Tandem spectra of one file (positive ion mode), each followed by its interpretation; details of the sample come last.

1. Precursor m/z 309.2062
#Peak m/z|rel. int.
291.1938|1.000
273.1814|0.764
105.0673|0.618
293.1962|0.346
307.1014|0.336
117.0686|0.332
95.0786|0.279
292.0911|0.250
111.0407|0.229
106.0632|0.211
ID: Precursor loses H2O to 291.1938. No formula scored well. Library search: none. Elutes at 14.9 min.

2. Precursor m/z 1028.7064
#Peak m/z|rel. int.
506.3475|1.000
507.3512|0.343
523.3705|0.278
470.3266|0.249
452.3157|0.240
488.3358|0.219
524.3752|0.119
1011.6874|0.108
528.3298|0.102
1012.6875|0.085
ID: Tentative composition C58H98N3O12+. Another ion of the same compound would help confirm this. Confidence 0.65. Elutes at 14.9 min.
Peak assignments: m/z 1011.6874 C58H95N2O12+ loss of NH3; m/z 1012.6875 C57H94N3O12+ loss of CH4

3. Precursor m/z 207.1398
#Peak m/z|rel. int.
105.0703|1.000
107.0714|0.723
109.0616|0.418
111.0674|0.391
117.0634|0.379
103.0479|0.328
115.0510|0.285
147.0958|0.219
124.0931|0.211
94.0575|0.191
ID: No formula scored well. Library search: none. Elutes at 15.1 min.

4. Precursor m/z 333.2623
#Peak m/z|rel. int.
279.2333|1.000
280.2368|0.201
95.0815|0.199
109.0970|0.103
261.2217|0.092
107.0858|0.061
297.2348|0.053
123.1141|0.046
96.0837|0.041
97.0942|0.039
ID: Tentatively 11,12,13-trihydroxyoctadecanoic acid, CCCCCC(O)C(O)C(O)CCCCCCCCCC(=O)O or a related isomer (C18H36O5, [M+H]+). Likely class: Fatty Acyls. Confidence 0.51. Elutes at 15.3 min.
Peak assignments: m/z 107.0858 C8H11+; m/z 261.2217 C18H29O+ loss of H8O4; m/z 279.2333 C18H31O2+ loss of 3 H2O

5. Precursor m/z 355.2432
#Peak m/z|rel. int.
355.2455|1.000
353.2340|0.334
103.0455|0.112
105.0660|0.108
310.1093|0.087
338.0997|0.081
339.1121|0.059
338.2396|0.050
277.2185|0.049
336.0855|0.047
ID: Ion formula C18H36NaO5+; adduct and structure open. Another ion of the same compound would help confirm this. Elutes at 15.3 min.

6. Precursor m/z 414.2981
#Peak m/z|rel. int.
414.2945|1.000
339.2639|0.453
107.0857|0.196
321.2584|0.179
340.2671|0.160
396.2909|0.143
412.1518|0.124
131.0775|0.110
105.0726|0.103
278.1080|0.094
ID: Tentative composition C26H40NO3+. Another ion of the same compound would help confirm this. Elutes at 15.4 min.

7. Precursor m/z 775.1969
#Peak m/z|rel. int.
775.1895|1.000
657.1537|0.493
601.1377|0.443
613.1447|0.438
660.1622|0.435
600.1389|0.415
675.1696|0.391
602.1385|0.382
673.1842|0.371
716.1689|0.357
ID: Precursor loses C6H10O5 to 613.1447. No formula scored well. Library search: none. Elutes at 15.4 min.

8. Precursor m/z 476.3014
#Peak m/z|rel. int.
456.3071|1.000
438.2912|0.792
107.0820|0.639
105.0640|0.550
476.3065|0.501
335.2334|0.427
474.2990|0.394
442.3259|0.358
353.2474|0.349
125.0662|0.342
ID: By mass alone: 105.0640 C3H9N2O2+. No formula scored well. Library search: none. Elutes at 15.4 min.

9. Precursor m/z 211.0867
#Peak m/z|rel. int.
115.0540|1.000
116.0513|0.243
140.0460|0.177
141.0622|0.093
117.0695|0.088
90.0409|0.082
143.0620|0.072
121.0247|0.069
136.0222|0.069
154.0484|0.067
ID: Ranked ion formulas (unconfirmed): C13H11N2O+ (25% of fragment height). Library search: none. Elutes at 15.5 min.

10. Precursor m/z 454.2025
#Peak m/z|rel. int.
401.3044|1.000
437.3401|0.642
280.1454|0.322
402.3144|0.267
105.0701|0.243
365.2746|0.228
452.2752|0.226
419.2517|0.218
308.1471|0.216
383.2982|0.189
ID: No formula scored well. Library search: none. Elutes at 15.5 min.

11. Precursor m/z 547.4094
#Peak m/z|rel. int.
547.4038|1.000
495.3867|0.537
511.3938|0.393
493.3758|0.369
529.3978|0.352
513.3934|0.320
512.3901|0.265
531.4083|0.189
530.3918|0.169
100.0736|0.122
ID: Tentative composition C32H55N2O5+. Elutes at 15.6 min.

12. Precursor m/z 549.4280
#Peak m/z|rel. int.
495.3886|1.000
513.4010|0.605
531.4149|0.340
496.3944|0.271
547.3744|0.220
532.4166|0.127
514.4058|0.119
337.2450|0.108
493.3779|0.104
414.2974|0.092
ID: Tentative composition C32H57N2O5+. Confidence 0.61. Elutes at 15.6 min.
Peak assignments: m/z 337.2450 C19H33N2O3+; m/z 495.3886 C32H51N2O2+ loss of 3 H2O; m/z 513.4010 C32H53N2O3+ loss of 2 H2O; m/z 531.4149 C32H55N2O4+ loss of H2O
Ranked candidates for C32H56N2O5 [M+H]+: 0.14 CCCCCCCC(O)CCCCCCC(C(=O)O)C(O)C1CCC2C(CC3=CCNC(N)=C3)CCC2(O)C1; 0.03 CCOC(=O)C(CCCCN)NC(=O)CCC(C)C1CCC2C3C(O)CC4CC(O)CCC4(C)C3CCC12C; 0.83 not listed

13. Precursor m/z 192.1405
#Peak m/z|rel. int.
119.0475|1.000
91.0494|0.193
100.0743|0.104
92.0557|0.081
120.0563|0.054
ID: [M+H]+ of C12H17NO, probably DEET, CCN(CC)C(=O)c1cccc(C)c1. Likely class: Benzene and substituted derivatives. Confidence 0.83. Elutes at 15.7 min.
Peak assignments: m/z 100.0743 C5H10NO+ from *C(=O)N(CC)CC; m/z 119.0475 C8H7O+ from *C(=O)c1cccc(C)c1
Ranked candidates for C12H17NO [M+H]+: 0.83 DEET, CCN(CC)C(=O)c1cccc(C)c1; 0.17 not listed

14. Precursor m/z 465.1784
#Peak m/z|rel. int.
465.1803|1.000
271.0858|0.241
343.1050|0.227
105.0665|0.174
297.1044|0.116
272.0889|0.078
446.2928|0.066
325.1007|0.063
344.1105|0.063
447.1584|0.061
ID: No formula scored well. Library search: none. Elutes at 15.7 min.

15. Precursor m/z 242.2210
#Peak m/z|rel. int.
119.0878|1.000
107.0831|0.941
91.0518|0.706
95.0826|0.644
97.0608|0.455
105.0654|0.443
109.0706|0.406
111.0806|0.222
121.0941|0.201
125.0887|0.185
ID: No formula scored well. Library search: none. Elutes at 15.7 min.

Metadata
Organism or sample type: Bacteria (unidentified marine isolate)
Mass spectrometer: micrOTOF-Q II
This injection: insecticidal activity class: C; material: bacterial culture extract; method: C18 reverse phase, ESI positive, micrOTOF-Q II; medium: A1 liquid medium; extract: ethyl acetate
Data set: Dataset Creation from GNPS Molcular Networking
Keywords: Marine, Bacteria
